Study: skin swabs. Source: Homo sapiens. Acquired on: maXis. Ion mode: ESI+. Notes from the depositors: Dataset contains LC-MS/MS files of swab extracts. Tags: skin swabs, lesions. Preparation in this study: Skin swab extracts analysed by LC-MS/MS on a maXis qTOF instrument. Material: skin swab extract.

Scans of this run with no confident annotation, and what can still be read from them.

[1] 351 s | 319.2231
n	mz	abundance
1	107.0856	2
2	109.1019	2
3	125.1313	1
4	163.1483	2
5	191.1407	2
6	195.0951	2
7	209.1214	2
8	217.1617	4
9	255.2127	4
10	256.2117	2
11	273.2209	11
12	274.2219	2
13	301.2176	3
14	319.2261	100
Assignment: Composition C20H31O3+; not identified further. A better scan would help confirm this.
Possible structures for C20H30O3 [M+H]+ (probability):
  Isosteviol, CC12CCC3C(CCC4C(C)(C(=O)O)CCCC34C)(CC1=O)C2 0.16
  not listed 0.84
Fragment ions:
  107.0856 C8H11+
  109.1019 C8H13+
  125.1313 C9H17+
  163.1483 C12H19+
  191.1407 C13H19O+
  255.2127 C19H27+ (loss of CH2O2 + H2O)
  273.2209 C19H29O+ (loss of CH2O2)
  301.2176 C20H29O2+ (loss of H2O)
  319.2261 C20H31O3+ precursor

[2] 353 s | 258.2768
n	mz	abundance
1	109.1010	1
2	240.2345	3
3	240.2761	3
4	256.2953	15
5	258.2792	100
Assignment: Ion formula probably C16H36NO+. A better scan would help confirm this.

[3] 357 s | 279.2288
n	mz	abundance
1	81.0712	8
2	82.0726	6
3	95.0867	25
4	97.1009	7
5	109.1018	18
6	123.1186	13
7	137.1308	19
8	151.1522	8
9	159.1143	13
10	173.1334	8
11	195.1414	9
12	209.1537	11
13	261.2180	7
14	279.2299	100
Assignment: Ion formula probably C18H31O2+.
Fragment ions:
  81.0712 C6H9+
  95.0867 C7H11+
  97.1009 C7H13+
  109.1018 C8H13+
  137.1308 C10H17+
  209.1537 C13H21O2+ (loss of C5H10)
  261.2180 C18H29O+ (loss of H2O)
  279.2299 C18H31O2+ precursor

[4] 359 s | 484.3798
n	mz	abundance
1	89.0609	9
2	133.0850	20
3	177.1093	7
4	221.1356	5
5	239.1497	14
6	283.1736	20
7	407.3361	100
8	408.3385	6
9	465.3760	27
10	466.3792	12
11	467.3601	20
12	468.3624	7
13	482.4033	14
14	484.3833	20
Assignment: Ion C24H54NO8+, likely [M+NH4]+ of C24H50O8; structure open. A better scan would help confirm this.
Possible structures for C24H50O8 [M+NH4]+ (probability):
  CCCCCCCCCCOCCOCCOCCOCCOCCOCCOCCO 0.41
  CC(C)CCCCCCCOCCOCCOCCOCCOCCOCCOCCO 0.05
  not listed 0.54
Fragment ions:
  89.0609 C4H9O2+
  133.0850 C6H13O3+
  221.1356 C10H21O5+
  239.1497 C10H23O6+
  283.1736 C12H27O7+
  407.3361 C22H47O6+ (loss of C2H7NO2)
  467.3601 C24H51O8+ (loss of NH3)
  484.3833 C24H54NO8+ precursor

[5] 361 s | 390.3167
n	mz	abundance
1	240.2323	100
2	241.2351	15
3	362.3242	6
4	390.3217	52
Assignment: Ion C21H44NO5+, likely [M+H]+ of C21H43NO5; structure open.
Possible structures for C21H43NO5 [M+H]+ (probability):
  CCCCCCCCCCCCN(C=O)CCOCCOCCOCCO (in silico) 0.23
  not listed 0.77
Fragment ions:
  240.2323 C15H30NO+
  362.3242 C20H44NO4+ (loss of CO)
  390.3217 C21H44NO5+ precursor

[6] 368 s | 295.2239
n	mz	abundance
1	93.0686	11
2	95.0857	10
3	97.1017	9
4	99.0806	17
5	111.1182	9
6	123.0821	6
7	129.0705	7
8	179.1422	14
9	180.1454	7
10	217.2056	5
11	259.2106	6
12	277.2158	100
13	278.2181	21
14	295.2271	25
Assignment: Ion formula probably C18H31O3+. Class: Fatty Acyls.
Fragment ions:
  93.0686 C7H9+
  95.0857 C7H11+
  97.1017 C7H13+
  99.0806 C6H11O+
  111.1182 C8H15+
  123.0821 C8H11O+
  129.0705 C10H9+
  179.1422 C12H19O+
  277.2158 C18H29O2+ (loss of H2O)
  295.2271 C18H31O3+ precursor

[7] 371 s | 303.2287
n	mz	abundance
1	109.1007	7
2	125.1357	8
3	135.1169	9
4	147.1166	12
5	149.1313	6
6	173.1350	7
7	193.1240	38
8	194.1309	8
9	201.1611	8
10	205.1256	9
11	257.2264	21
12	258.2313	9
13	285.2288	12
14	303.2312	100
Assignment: Composition C18H32NaO2+; not identified further. This ion alone may not settle the call.

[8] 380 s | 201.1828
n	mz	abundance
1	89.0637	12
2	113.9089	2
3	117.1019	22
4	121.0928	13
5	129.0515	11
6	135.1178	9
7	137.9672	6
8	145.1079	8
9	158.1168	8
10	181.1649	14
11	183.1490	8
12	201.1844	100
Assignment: Composition C12H25O2+; not identified further. A better scan would help confirm this.

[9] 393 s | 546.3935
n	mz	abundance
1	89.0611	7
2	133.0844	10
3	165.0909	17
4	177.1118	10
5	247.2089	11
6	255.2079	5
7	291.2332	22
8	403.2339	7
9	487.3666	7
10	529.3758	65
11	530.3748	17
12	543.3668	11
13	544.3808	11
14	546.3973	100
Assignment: Ion C29H56NO8+, likely [M+NH4]+ of C29H52O8; structure open. Class: Benzene and substituted derivatives. A better scan would help confirm this.
Possible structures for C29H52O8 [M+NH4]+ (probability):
  CCCCCCC(C)(C)c1ccc(OCCOCCOCCOCCOCCOCCOCCO)cc1 0.37
  CCCCCCCCCc1ccc(OCCOCCOCCOCCOCCOCCOCCO)cc1 0.08
  CCCCCC(C)(CC)c1ccc(OCCOCCOCCOCCOCCOCCOCCO)cc1 0.03
  not listed 0.52
Fragment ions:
  165.0909 C10H13O2+
  255.2079 C19H27+
  291.2332 C19H31O2+
  403.2339 C20H35O8+
  487.3666 C27H51O7+ (loss of C2H5NO)
  529.3758 C29H53O8+ (loss of NH3)
  546.3973 C29H56NO8+ precursor

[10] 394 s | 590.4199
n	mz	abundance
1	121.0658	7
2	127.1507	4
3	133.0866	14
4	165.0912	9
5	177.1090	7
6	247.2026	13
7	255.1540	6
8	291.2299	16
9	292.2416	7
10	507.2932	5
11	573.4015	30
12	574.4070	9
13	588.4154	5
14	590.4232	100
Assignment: Ion formula probably C31H60NO9+. A better scan would help confirm this.
Possible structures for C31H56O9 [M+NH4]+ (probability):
  CCCCCCC(C)(C)c1ccc(OCCOCCOCCOCCOCCOCCOCCOCCO)cc1 0.12
  CCCCCCCCCc1ccc(OCCOCCOCCOCCOCCOCCOCCOCCO)cc1 0.11
  not listed 0.77
Fragment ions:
  121.0658 C8H9O+
  165.0912 C10H13O2+
  247.2026 C17H27O+
  291.2299 C19H31O2+
  573.4015 C31H57O9+ (loss of NH3)
  590.4232 C31H60NO9+ precursor

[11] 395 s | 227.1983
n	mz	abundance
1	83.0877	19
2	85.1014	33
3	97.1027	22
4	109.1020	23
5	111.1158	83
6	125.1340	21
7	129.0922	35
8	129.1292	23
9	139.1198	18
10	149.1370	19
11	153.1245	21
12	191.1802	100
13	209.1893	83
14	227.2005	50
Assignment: Tentatively delta-Tetradecalactone, CCCCCCCCCC1CCCC(=O)O1 or a related isomer (C14H26O2, [M+H]+).
Possible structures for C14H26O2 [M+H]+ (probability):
  delta-Tetradecalactone, CCCCCCCCCC1CCCC(=O)O1 0.36
  gamma-Tetradecalactone, CCCCCCCCCCC1CCC(=O)O1 0.07
  8-heptyloxocan-2-one, CCCCCCCC1CCCCCC(=O)O1 0.04
  not listed 0.53
Fragment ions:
  85.1014 C6H13+
  97.1027 C7H13+
  109.1020 C8H13+
  111.1158 C8H15+
  125.1340 C9H17+
  129.0922 C7H13O2+ (loss of C7H14)
  191.1802 C14H23+ (loss of 2 H2O)
  209.1893 C14H25O+ (loss of H2O)
  227.2005 C14H27O2+ precursor

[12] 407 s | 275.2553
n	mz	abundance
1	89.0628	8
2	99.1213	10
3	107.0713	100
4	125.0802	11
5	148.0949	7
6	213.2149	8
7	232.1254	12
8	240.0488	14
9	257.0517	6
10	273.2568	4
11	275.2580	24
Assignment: Ion C16H35O3+, likely [M+H]+ of C16H34O3; structure open. A better scan would help confirm this.
Possible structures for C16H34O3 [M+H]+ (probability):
  2-(2-dodecoxyethoxy)ethanol, CCCCCCCCCCCCOCCOCCO 0.35
  not listed 0.65
Fragment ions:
  107.0713 C4H11O3+
  275.2580 C16H35O3+ precursor

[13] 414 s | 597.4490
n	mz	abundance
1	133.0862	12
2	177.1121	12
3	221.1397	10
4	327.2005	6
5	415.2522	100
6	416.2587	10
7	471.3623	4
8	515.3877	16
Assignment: Ion C31H65O10+, likely [M+H]+ of C31H64O10; structure open.
Possible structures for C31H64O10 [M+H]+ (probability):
  CCCCCCCC(CCCCC)OCCOCCOCCOCCOCCOCCOCCOCCOCCO 0.07
  CCCCCCCCCCCC(C)OCCOCCOCCOCCOCCOCCOCCOCCOCCO (in silico) 0.06
  CCCCCCCCCCCCCOCCOCCOCCOCCOCCOCCOCCOCCOCCO 0.05
  not listed 0.82
Fragment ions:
  133.0862 C6H13O3+
  177.1121 C8H17O4+
  221.1397 C10H21O5+
  327.2005 C14H31O8+
  415.2522 C18H39O10+
  515.3877 C29H55O7+ (loss of C2H10O3)

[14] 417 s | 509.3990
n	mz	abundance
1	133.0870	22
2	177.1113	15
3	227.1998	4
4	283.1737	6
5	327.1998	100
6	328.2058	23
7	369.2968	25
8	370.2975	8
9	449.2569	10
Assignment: Ion formula probably C34H53O3+. A better scan would help confirm this. Much of the strong signal is not assigned to this ion.

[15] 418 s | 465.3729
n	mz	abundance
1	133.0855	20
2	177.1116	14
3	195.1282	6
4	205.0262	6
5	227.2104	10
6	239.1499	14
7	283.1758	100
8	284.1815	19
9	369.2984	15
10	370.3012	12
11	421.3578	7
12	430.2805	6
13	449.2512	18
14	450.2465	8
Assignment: Ion formula probably C25H53O7+. A better scan would help confirm this.
Possible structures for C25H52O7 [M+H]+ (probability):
  CCCCCCCCCCCCCOCCOCCOCCOCCOCCOCCO 0.07
  CCCCCCCCC(CCCC)OCCOCCOCCOCCOCCOCCO 0.03
  CCCCCCCC(CCCCC)OCCOCCOCCOCCOCCOCCO 0.03
  CCCCCCC(CCCCC)COCCOCCOCCOCCOCCOCCO 0.03
  CC(C)CCCCCCCCCCOCCOCCOCCOCCOCCOCCO 0.03
  not listed 0.81
Fragment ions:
  239.1499 C10H23O6+
  283.1758 C12H27O7+
  369.2984 C22H41O4+ (loss of C3H12O3)

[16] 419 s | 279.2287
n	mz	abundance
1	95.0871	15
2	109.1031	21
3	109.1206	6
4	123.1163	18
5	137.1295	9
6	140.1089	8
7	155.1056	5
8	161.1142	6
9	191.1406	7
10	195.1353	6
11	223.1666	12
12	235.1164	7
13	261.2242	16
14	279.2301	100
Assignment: Composition C18H31O2+; not identified further. A better scan would help confirm this.

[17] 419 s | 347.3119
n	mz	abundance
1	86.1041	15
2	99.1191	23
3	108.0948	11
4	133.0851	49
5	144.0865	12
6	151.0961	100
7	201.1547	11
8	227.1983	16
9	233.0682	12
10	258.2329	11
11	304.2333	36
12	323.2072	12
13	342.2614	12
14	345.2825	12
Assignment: Ion formula probably C20H43O4+. Possibly formed in the source.

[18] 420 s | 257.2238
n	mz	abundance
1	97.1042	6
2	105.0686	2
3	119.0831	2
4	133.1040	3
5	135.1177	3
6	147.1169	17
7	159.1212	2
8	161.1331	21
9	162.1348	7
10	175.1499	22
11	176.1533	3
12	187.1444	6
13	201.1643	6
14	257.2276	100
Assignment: Ion formula probably C19H29+.
Fragment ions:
  105.0686 C8H9+
  135.1177 C10H15+
  147.1169 C11H15+
  161.1331 C12H17+ (loss of C7H12)
  175.1499 C13H19+ (loss of C6H10)
  201.1643 C15H21+ (loss of C4H8)
  257.2276 C19H29+ precursor

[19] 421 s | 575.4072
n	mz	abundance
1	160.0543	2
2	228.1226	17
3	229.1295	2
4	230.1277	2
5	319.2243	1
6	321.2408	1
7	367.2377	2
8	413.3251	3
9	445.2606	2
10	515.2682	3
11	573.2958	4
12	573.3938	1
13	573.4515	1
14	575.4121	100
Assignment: Ion formula probably C29H60NaO9+. This ion alone may not settle the call.

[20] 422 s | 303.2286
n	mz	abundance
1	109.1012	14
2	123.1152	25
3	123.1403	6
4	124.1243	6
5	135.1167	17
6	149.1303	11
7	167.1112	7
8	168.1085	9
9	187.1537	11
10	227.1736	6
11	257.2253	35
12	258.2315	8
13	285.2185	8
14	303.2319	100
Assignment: Ion formula probably C20H31O2+.

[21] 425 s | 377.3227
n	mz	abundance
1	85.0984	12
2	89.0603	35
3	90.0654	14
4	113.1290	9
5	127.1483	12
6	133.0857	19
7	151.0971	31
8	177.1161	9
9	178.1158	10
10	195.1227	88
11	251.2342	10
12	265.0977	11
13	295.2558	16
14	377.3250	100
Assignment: Ion C21H45O5+, likely [M+H]+ of C21H44O5; structure open. A better scan would help confirm this.
Possible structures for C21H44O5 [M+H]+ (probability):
  2-[2-[2-(2-tridecoxyethoxy)ethoxy]ethoxy]ethanol, CCCCCCCCCCCCCOCCOCCOCCOCCO 0.31
  2-[2-[2-(2-tridecan-6-yloxyethoxy)ethoxy]ethoxy]ethanol, CCCCCCCC(CCCCC)OCCOCCOCCOCCO 0.05
  2-[2-[2-(2-tridecan-7-yloxyethoxy)ethoxy]ethoxy]ethanol, CCCCCCC(CCCCCC)OCCOCCOCCOCCO 0.05
  1-[2-[2-[2-(2-hexoxyethoxy)ethoxy]ethoxy]ethoxy]heptane, CCCCCCCOCCOCCOCCOCCOCCCCCC 0.04
  2-[2-[2-(2-tridecan-5-yloxyethoxy)ethoxy]ethoxy]ethanol, CCCCCCCCC(CCCC)OCCOCCOCCOCCO 0.04
  not listed 0.51
Fragment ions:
  127.1483 C9H19+
  151.0971 C6H15O4+
  195.1227 C8H19O5+
  377.3250 C21H45O5+ precursor

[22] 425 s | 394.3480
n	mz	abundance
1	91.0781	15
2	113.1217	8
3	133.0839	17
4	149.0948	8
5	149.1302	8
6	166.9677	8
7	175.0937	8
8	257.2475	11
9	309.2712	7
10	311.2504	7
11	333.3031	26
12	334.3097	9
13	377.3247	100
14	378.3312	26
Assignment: Ion C21H48NO5+, likely [M+NH4]+ of C21H44O5; structure open. Class: Organooxygen compounds. A better scan would help confirm this.
Possible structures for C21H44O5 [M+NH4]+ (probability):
  2-[2-[2-(2-tridecoxyethoxy)ethoxy]ethoxy]ethanol, CCCCCCCCCCCCCOCCOCCOCCOCCO 0.19
  2-[2-[2-[2-(11-methyldodecoxy)ethoxy]ethoxy]ethoxy]ethanol, CC(C)CCCCCCCCCCOCCOCCOCCOCCO 0.08
  CCCCCCCCCC(C)CCOCCOCCOCCOCCO (in silico) 0.03
  not listed 0.70
Fragment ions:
  149.0948 C10H13O+
  333.3031 C19H41O4+ (loss of C2H7NO)
  377.3247 C21H45O5+ (loss of NH3)

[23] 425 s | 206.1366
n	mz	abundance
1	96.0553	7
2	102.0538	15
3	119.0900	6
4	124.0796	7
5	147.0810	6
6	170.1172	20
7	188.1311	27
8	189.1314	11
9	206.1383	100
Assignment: Composition C9H20NO4+; not identified further. A better scan would help confirm this.

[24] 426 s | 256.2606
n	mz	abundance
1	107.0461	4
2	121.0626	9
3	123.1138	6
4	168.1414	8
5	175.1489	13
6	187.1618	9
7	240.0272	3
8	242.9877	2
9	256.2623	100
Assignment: Ion formula probably C16H34NO+. A better scan would help confirm this.

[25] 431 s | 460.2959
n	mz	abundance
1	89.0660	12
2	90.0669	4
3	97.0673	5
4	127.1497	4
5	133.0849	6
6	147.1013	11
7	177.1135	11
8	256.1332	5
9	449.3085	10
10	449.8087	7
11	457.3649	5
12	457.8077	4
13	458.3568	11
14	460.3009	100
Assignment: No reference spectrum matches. No confident formula. Low-mass fragments fit 127.1497 C9H19+.

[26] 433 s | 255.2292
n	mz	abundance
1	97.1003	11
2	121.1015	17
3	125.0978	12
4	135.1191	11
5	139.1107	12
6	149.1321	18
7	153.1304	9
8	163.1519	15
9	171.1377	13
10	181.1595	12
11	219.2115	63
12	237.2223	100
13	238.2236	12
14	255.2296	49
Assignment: Ion formula probably C16H31O2+.
Fragment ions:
  97.1003 C7H13+
  121.1015 C9H13+
  125.0978 C8H13O+
  139.1107 C9H15O+
  171.1377 C10H19O2+ (loss of C6H12)
  181.1595 C12H21O+ (loss of C4H10O)
  219.2115 C16H27+ (loss of 2 H2O)
  237.2223 C16H29O+ (loss of H2O)
  255.2296 C16H31O2+ precursor

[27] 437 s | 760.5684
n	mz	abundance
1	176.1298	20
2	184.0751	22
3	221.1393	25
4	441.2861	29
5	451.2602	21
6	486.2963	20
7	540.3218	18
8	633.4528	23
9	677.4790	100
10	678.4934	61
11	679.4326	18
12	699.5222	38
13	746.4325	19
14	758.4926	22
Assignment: Ion formula probably C38H82NO13+. A better scan would help confirm this.

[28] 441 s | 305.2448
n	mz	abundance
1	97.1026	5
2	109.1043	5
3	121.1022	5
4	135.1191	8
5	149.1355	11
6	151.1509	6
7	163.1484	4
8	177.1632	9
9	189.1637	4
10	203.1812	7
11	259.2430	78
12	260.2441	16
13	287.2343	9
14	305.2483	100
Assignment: Ion formula probably C20H33O2+.
Fragment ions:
  97.1026 C7H13+
  121.1022 C9H13+
  163.1484 C12H19+
  177.1632 C13H21+
  189.1637 C14H21+
  203.1812 C15H23+
  259.2430 C19H31+ (loss of CH2O2)
  287.2343 C20H31O+ (loss of H2O)
  305.2483 C20H33O2+ precursor

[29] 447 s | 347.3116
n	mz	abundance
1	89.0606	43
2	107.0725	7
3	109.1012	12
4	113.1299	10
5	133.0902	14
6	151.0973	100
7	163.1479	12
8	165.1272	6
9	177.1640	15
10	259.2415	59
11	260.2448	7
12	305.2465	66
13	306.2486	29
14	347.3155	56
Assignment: Ion C20H43O4+, likely [M+H]+ of C20H42O4; structure open. A better scan would help confirm this.
Possible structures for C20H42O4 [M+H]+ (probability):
  2-[2-(2-tetradecoxyethoxy)ethoxy]ethanol, CCCCCCCCCCCCCCOCCOCCOCCO 0.31
  not listed 0.69
Fragment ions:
  109.1012 C8H13+
  151.0973 C6H15O4+
  163.1479 C12H19+
  165.1272 C11H17O+
  177.1640 C13H21+
  259.2415 C19H31+ (loss of CH12O4)
  347.3155 C20H43O4+ precursor
